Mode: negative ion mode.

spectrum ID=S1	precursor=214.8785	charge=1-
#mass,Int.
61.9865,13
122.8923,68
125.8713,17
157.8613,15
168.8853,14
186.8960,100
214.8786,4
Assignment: Likely inorganic or metal-containing ion. Confidence 0.80. RT 9.0 min. CE 30.

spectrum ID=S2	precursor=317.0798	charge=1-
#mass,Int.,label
88.0385,77,
89.0049,14,
99.9240,12,
144.0650,11,C6H10NO3-
184.0422,11,C8H10NO2S-
185.0914,100,C8H13N2O3-
209.0552,25,C9H9N2O4-
211.0709,11,C9H11N2O4-
229.0816,28,C9H13N2O5-
299.0692,12,C12H15N2O5S-
Assignment: Best ion formula, uncertain: C12H17N2O6S-. Another ion of the same compound would help confirm this. Confidence 0.59. RT 8.9 min. CE 30.

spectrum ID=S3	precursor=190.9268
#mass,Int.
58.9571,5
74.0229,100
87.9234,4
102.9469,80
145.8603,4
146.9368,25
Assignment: Likely inorganic or metal-containing ion. A better scan would help confirm this. Confidence 0.65. RT 9.1 min. CE 30.

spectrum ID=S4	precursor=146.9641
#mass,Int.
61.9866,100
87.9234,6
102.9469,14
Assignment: Likely inorganic or metal-containing ion. A better scan would help confirm this. Confidence 0.78. RT 9.1 min. CE 30.

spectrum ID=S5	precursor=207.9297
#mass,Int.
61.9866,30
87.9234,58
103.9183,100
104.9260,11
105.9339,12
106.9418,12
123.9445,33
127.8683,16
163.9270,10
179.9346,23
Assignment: Likely inorganic or metal-containing ion. Confidence 0.80. RT 8.9 min. CE 30.

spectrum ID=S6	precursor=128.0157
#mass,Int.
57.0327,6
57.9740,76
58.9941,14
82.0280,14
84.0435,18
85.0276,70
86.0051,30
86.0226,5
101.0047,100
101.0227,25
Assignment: Precursor loses HCN to 101.0047, C2H2O to 86.0051. The spectrum may be mixed. RT 8.8 min. CE 30.

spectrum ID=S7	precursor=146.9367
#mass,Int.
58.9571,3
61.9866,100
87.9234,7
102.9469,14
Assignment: Likely inorganic or metal-containing ion. Confidence 0.80. The spectrum may be mixed. RT 8.9 min. CE 30.

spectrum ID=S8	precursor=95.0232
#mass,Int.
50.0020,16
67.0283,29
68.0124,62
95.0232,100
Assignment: Precursor loses HCN to 68.0124, CO to 67.0283, CH3NO to 50.0020. RT 8.9 min. CE 30.

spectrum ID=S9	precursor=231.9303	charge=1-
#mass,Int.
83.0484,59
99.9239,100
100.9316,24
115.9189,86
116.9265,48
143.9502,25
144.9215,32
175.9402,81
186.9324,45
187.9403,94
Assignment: Likely inorganic or metal-containing ion. Confidence 0.80. RT 8.6 min. CE 30.

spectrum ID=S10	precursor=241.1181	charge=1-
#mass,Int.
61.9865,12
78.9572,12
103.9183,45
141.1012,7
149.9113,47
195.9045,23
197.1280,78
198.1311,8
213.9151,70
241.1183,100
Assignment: Ion formula C11H17N2O4-; adduct and structure open. A better scan would help confirm this. Much of the strong signal is not assigned to this ion. The spectrum may be mixed. RT 8.7 min. CE 30.

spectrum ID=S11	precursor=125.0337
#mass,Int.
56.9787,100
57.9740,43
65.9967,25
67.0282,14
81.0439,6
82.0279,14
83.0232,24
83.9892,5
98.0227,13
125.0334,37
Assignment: Precursor loses HCN to 98.0227, C2H2O to 83.0232, HNCO to 82.0279. RT 8.9 min. CE 30.

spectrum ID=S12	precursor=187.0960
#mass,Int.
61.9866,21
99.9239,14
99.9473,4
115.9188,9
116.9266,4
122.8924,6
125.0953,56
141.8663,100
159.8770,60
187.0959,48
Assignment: Best ion formula, uncertain: C9H15O4-. Much of the strong signal is not assigned to this ion. The spectrum may be mixed. RT 8.8 min. CE 30.

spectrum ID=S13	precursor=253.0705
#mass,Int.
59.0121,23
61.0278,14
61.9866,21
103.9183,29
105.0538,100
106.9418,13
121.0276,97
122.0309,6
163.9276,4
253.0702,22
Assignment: Ion formula C12H13O6-; adduct and structure open. Much of the strong signal is not assigned to this ion. RT 9.1 min. CE 30.

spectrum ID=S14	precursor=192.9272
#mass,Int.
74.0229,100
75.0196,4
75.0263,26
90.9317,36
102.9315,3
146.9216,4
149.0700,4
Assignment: Likely inorganic or metal-containing ion. A better scan would help confirm this. Confidence 0.78. RT 9.0 min. CE 30.

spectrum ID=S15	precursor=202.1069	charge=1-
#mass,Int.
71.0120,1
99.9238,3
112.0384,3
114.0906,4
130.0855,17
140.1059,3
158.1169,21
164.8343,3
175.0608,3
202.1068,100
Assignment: C9H16NO4-; most likely C9H17NO4 as [M-H]-. No structure assigned. RT 9.1 min. CE 30.

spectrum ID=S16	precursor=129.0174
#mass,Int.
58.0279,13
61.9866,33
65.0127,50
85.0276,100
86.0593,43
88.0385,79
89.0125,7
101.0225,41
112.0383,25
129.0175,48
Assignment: Precursor loses CO to 101.0225, CO2 to 85.0276. The spectrum may be mixed. RT 9.0 min. CE 30.

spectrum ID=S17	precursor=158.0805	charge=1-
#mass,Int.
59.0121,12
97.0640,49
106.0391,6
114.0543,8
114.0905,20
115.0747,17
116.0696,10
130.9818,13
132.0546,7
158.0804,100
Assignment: Precursor loses C2H2O to 116.0696, HNCO to 115.0747, CO2 to 114.0905. RT 9.0 min. CE 30.

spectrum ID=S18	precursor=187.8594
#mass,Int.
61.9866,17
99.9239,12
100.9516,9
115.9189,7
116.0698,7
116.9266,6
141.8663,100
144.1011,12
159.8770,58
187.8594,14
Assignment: Likely inorganic or metal-containing ion. Confidence 0.80. The spectrum may be mixed. RT 8.6 min. CE 30.

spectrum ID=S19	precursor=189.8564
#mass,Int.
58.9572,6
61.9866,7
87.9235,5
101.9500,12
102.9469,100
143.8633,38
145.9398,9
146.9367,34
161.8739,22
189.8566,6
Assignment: Likely inorganic or metal-containing ion. Confidence 0.80. RT 9.1 min. CE 30.

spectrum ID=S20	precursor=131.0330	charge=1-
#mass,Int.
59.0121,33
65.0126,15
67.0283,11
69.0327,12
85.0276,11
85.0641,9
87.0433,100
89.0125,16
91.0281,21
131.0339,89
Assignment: Ion formula C5H7O4-; adduct and structure open. RT 8.8 min. CE 30.

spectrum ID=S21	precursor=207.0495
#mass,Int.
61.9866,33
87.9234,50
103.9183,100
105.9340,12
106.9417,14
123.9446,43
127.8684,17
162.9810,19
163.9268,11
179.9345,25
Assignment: Likely inorganic or metal-containing ion. Confidence 0.80. RT 9.0 min. CE 30.

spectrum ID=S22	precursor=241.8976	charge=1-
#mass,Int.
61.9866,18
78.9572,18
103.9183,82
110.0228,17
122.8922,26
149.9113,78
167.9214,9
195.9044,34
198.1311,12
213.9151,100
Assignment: Likely inorganic or metal-containing ion. Confidence 0.80. RT 8.7 min. CE 30.

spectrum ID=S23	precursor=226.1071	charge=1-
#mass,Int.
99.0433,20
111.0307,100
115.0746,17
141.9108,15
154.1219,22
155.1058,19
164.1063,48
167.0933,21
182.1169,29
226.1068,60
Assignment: Precursor loses CO2 to 182.1169. RT 9.1 min. CE 30.

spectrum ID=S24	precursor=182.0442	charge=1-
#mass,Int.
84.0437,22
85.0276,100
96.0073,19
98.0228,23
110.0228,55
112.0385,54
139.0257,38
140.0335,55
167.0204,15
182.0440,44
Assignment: Precursor loses C2H2O to 140.0335. RT 8.8 min. CE 30.

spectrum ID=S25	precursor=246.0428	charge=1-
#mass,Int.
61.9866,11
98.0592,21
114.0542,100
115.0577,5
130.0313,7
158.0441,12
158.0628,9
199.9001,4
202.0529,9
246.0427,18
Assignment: Ion formula C9H12NO5S-; adduct and structure open. RT 8.9 min. CE 30.

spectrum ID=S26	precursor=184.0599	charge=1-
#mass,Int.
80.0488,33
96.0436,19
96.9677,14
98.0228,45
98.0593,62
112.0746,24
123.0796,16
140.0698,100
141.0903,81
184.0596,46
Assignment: Precursor loses CO2 to 140.0698, C3H2O3 to 98.0593. RT 8.7 min. CE 30.

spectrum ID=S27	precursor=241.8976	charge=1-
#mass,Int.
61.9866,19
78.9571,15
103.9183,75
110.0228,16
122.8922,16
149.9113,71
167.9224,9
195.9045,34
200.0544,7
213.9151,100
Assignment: Likely inorganic or metal-containing ion. Confidence 0.80. RT 9.1 min. CE 30.

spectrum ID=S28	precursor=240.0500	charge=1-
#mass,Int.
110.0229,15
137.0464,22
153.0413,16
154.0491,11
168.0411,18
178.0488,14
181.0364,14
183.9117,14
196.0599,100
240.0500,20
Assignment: Precursor loses CO2 to 196.0599, C3H2O3 to 154.0491. Candidate ion formulas, none certain: C10H10NO6- 0.91. Assuming C10H10NO6-: assigned ions: 196.0599 C9H10NO4-, 154.0491 C7H8NO3-. RT 8.9 min. CE 30.

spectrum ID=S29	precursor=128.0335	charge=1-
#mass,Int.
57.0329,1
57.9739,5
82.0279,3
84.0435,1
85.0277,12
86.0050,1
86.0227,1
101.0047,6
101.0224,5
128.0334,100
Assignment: Precursor loses HCN to 101.0224, HNCO to 85.0277, CH2O2 to 82.0279. RT 8.8 min. CE 30.

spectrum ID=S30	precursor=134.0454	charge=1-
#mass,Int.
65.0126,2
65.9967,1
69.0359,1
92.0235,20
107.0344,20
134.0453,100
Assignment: Ion formula C4H8NO4-; adduct and structure open. Possibly formed in the source. RT 9.1 min. CE 30.

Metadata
Sample origin: Homo sapiens
Method: negative mode, HSS T3 reversed phase
Time: 72 h pyruvate deprivation
Strain: RKO
Material: colorectal cancer cells
Genotype: SIRT3 knockdown (shSIRT3)
Treatment: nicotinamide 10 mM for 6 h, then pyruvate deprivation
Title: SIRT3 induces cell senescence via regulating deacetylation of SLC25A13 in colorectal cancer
